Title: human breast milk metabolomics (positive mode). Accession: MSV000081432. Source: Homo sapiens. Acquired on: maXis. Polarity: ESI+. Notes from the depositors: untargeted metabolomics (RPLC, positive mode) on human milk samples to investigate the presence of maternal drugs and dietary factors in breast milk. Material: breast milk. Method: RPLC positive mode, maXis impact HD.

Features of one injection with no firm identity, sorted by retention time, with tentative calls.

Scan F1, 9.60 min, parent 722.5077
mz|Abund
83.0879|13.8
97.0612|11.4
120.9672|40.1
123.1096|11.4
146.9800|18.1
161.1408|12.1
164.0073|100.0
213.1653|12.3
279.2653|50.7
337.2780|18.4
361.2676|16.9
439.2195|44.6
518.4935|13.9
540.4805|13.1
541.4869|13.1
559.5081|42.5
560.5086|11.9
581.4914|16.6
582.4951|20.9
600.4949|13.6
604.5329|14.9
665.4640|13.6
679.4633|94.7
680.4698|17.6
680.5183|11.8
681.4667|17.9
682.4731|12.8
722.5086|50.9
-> Probably PE O-34:3, C39H74NO7P, as [M+Na]+. This ion alone may not settle the call.
Fragment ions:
97.0612 = C4H10NaO+
120.9672 = C2H2O4P+
164.0073 = C2H8NNaO4P+
213.1653 = C16H21+
279.2653 = C17H36NaO+
439.2195 = C21H37NaO6P+
581.4914 = C37H66NaO3+
679.4633 = C37H69NaO7P+ (C2H5N lost)
680.4698 = C36H68NNaO7P+ (C3H6 lost)
682.4731 = C36H70NNaO7P+ (C3H4 lost)
722.5086 = C39H74NNaO7P+ precursor

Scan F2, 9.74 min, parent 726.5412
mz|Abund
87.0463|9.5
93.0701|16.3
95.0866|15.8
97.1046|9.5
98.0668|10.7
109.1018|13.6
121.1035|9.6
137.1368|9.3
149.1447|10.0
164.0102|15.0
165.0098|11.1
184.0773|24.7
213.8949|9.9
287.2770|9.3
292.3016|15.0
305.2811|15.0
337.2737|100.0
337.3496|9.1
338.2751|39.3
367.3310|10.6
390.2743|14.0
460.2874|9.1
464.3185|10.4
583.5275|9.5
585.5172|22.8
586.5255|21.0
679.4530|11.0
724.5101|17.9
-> Ion formula probably C41H77NO7P+.
Fragment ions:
93.0701 = C7H9+
95.0866 = C7H11+
109.1018 = C8H13+
164.0102 = C4H7NO4P+
184.0773 = C12H10NO+
292.3016 = C20H38N+
337.2737 = C21H37O3+
337.3496 = C23H45O+
390.2743 = C20H41NO4P+
460.2874 = C23H43NO6P+
464.3185 = C23H47NO6P+

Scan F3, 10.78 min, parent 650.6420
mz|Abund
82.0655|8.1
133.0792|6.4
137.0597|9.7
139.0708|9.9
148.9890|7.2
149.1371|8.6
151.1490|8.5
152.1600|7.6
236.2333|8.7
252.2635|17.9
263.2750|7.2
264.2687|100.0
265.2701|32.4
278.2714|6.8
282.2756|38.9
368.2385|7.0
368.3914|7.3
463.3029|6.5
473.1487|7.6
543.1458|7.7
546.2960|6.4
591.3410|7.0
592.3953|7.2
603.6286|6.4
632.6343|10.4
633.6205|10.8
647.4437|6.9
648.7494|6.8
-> Probably Cer 42:1;O2, C42H83NO3, as [M+H]+.
Fragment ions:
82.0655 = C5H8N+
137.0597 = C8H9O2+
151.1490 = C11H19+
263.2750 = C19H35+
264.2687 = C18H34N+
368.3914 = C24H50NO+
632.6343 = C42H82NO2+ (H2O lost)
633.6205 = C42H81O3+ (NH3 lost)
